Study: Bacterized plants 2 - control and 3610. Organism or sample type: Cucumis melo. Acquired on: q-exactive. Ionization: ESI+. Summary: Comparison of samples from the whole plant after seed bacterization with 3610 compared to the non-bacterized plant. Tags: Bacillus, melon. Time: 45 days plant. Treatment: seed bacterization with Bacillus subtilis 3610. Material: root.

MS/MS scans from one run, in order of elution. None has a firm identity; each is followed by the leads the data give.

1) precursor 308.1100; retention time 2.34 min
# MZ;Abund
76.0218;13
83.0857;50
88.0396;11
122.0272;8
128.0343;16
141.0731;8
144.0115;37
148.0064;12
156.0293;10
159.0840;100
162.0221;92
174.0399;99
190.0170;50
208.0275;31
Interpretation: By mass alone: 128.0343 C5H6NO3+, 88.0396 C3H6NO2+, 83.0857 C6H11+.

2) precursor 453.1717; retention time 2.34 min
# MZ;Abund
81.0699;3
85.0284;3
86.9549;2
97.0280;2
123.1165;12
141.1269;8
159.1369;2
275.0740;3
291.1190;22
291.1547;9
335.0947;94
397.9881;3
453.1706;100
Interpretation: Precursor loses C6H10O5 to 291.1190. By mass alone: 123.1165 C9H15+.

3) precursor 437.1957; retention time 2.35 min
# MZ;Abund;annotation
102.0376;13;C4H8NS+
117.0547;28;C5H9O3+
126.0551;9;C6H8NO2+
131.0637;12;C5H11N2S+
132.0477;8;C5H10NOS+
141.0548;36;C7H9O3+
149.0745;63;C5H13N2OS+
180.0656;21;C9H10NO3+
212.0921;13;C10H14NO4+
261.1268;10;C11H21N2O3S+
275.1253;11;C11H19N2O6+
289.1215;8;C12H21N2O4S+
307.1320;100;C12H23N2O5S+
419.1840;42;C18H31N2O7S+
Interpretation: Best ion formula, uncertain: C18H33N2O8S+. Another ion of the same compound would help confirm this.
